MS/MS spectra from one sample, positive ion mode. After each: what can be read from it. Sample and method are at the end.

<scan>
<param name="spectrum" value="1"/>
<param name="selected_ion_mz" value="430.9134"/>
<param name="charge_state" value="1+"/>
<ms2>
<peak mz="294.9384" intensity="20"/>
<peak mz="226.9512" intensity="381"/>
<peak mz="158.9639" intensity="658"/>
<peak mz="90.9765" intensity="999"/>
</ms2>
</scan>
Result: Reads as inorganic or metal-containing ion. Elutes at 7.0 min.

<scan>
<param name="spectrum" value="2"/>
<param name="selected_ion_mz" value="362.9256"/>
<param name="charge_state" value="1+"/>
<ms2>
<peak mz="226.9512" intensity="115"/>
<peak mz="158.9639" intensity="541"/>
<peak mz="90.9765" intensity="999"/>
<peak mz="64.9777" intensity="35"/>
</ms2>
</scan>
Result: Likely salt cluster ion: C5H5O10Na6+. Elutes at 7.0 min.

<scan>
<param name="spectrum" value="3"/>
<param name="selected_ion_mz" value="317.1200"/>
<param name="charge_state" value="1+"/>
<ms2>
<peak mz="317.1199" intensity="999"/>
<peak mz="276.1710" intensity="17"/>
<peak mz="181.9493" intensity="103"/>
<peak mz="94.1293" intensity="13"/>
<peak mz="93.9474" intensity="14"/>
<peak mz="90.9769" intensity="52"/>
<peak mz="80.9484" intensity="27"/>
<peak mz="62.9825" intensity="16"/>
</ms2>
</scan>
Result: Ion formula probably C12H22NaO8+. This ion alone may not settle the call. Elutes at 7.1 min.

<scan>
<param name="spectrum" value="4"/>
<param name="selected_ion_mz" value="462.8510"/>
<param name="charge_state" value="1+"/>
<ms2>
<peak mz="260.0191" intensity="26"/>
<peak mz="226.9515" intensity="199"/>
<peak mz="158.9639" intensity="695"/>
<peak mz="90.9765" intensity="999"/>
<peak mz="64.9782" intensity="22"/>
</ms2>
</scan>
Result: Likely salt cluster ion: C4H8O10Cl2Na6K+. Elutes at 7.1 min.

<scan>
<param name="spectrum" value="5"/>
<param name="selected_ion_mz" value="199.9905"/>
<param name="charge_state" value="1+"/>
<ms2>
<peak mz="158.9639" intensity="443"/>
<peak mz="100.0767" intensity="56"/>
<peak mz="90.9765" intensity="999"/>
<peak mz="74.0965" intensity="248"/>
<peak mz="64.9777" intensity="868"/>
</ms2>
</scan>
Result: Reads as inorganic or metal-containing ion. Elutes at 7.1 min.

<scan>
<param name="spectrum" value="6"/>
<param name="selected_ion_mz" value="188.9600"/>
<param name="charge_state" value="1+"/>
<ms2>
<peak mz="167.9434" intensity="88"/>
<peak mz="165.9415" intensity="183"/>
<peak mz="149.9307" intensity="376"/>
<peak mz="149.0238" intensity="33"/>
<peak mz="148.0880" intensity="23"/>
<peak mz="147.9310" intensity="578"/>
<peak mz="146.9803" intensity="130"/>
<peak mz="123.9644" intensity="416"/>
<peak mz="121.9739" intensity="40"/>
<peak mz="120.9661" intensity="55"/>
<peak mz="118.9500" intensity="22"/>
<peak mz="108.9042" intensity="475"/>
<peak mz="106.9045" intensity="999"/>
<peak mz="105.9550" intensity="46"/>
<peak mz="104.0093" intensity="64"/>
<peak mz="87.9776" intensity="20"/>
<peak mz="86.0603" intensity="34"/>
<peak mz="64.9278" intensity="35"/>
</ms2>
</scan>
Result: Reads as inorganic or metal-containing ion. Elutes at 7.1 min.

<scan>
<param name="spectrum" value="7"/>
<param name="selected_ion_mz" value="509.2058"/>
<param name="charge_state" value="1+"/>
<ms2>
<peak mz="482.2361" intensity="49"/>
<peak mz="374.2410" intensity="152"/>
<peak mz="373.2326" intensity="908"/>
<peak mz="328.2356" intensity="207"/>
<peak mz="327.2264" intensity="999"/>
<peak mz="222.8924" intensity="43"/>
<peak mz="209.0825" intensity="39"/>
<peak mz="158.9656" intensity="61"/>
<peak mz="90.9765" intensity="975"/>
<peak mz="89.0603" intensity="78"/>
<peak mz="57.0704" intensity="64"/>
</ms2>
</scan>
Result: Fragments with one fitting formula: 89.0603 C4H9O2+, 57.0704 C4H9+. Elutes at 7.1 min.

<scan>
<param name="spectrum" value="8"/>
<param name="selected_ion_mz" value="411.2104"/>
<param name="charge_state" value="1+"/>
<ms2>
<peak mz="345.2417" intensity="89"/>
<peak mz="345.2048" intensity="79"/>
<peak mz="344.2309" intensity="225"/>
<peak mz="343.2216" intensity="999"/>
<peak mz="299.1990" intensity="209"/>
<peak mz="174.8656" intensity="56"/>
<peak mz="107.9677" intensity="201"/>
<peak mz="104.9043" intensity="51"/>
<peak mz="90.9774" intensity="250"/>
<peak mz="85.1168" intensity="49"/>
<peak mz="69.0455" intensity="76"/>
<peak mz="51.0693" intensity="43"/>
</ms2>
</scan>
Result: Formula candidates: C19H28N6NaO3+ 0.39. Fragments with one fitting formula: 69.0455 C3H5N2+. Elutes at 7.1 min.

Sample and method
Organism: Homo sapiens
MS platform: Q Exactive
Preparation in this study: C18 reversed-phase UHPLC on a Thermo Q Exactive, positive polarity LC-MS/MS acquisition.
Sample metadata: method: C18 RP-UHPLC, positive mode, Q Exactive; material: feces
Study: ONR HumanStudy
